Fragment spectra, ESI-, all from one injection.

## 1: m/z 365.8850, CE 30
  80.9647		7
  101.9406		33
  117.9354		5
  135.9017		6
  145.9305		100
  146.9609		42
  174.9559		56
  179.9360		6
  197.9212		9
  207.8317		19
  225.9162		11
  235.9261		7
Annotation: Reads as inorganic or metal-containing ion.

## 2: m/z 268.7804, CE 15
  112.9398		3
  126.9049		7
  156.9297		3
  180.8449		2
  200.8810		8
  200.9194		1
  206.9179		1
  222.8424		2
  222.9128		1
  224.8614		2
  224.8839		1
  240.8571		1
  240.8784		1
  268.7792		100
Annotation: Reads as inorganic or metal-containing ion.

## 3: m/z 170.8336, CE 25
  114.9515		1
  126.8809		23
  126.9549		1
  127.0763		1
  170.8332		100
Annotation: Reads as inorganic or metal-containing ion.

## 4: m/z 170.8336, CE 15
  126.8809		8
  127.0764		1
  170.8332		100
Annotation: Reads as inorganic or metal-containing ion. A better scan would help confirm this.

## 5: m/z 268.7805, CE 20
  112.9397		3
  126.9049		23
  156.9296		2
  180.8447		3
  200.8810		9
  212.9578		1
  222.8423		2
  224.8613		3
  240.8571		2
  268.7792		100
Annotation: Reads as inorganic or metal-containing ion.

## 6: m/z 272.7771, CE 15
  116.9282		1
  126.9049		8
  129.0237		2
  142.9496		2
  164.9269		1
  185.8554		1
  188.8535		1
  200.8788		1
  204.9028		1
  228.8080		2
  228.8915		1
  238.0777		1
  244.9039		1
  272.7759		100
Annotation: Reads as inorganic or metal-containing ion.

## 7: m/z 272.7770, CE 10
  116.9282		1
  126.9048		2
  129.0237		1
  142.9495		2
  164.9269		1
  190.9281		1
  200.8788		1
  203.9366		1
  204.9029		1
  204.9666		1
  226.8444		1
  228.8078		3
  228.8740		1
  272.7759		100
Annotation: Reads as inorganic or metal-containing ion. A better scan would help confirm this.

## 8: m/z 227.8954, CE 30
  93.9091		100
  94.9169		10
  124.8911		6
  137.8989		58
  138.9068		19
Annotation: Reads as inorganic or metal-containing ion.

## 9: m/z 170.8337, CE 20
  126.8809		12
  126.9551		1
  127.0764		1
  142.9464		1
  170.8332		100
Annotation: Reads as inorganic or metal-containing ion.

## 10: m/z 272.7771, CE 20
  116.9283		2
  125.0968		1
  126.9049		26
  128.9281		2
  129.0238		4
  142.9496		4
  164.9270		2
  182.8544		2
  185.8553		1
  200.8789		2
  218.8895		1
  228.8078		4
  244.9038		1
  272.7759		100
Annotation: Reads as inorganic or metal-containing ion.

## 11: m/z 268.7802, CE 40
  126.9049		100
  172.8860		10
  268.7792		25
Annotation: Reads as inorganic or metal-containing ion.

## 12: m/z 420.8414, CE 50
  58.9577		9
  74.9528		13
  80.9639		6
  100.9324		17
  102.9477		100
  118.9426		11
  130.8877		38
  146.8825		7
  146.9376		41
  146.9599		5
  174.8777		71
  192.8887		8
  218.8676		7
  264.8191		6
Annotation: Reads as inorganic or metal-containing ion.

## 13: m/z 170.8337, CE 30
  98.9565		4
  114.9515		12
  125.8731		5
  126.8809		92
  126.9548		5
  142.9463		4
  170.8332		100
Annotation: Reads as inorganic or metal-containing ion.

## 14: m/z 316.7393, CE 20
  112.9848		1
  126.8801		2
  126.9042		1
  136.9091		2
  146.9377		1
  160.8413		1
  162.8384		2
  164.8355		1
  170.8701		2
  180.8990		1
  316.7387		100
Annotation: Reads as inorganic or metal-containing ion.

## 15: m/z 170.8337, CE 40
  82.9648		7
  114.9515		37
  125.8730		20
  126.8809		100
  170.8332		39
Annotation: Reads as inorganic or metal-containing ion.

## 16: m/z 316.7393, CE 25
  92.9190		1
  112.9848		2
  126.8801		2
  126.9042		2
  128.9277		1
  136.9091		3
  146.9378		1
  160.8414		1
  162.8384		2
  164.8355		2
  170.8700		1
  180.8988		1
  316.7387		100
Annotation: Reads as inorganic or metal-containing ion.

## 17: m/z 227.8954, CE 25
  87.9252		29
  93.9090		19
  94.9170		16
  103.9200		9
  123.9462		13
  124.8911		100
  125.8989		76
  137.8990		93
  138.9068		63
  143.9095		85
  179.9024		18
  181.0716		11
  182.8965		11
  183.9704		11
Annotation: Reads as inorganic or metal-containing ion.

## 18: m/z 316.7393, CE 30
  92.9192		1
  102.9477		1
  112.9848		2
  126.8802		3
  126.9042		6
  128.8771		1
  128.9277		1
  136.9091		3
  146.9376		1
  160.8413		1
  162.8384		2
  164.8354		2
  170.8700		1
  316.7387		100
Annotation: Reads as inorganic or metal-containing ion.

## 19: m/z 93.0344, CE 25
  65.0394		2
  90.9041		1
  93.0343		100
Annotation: Likely formula C6H6O ([M-H]-, ion C6H5O-).
Peaks:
  65.0394: C5H5-
  93.0343: C6H5O- precursor

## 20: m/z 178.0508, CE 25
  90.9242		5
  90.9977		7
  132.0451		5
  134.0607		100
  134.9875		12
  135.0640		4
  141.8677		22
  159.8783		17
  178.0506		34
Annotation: Ion formula C9H8NO3-; adduct and structure open. A better scan would help confirm this.
Peaks:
  132.0451: C8H6NO-
  134.0607: C8H8NO-
  178.0506: C9H8NO3- precursor

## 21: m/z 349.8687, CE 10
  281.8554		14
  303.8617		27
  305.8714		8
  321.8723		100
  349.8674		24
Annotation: Best ion formula, uncertain: C9H6Br2NO4-.
Peaks:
  303.8617: C8H4Br2NO2-
  321.8723: C8H6Br2NO3-
  349.8674: C9H6Br2NO4- precursor

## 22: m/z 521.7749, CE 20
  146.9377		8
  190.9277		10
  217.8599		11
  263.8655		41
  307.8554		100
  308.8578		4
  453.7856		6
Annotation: Reads as inorganic or metal-containing ion.

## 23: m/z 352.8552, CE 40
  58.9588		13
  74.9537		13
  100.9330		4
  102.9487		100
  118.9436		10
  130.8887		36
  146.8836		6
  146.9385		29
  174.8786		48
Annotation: Reads as inorganic or metal-containing ion.

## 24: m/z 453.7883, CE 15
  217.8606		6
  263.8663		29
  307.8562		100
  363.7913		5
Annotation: Reads as inorganic or metal-containing ion.

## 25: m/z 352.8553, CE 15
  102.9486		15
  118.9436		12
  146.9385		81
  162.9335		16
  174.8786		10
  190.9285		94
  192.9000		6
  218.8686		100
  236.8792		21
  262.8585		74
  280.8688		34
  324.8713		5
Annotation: Reads as inorganic or metal-containing ion.

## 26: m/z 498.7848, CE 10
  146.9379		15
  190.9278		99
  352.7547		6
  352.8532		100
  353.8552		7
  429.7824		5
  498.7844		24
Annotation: Reads as inorganic or metal-containing ion.

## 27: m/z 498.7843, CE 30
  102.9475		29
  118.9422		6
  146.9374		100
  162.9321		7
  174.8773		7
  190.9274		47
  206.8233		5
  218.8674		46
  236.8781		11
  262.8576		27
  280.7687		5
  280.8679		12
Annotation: Reads as inorganic or metal-containing ion.

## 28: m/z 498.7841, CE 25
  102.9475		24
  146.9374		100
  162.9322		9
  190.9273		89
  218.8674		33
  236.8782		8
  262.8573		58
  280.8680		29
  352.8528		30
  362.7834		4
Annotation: Reads as inorganic or metal-containing ion.

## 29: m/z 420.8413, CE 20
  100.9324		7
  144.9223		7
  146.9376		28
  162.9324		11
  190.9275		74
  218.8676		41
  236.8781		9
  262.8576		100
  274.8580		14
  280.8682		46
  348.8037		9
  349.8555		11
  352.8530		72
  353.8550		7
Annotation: Reads as inorganic or metal-containing ion.

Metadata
Species named by the depositors: Homo sapiens
Title: Recurrent unidentified spectra of human urine (consensus spectra)
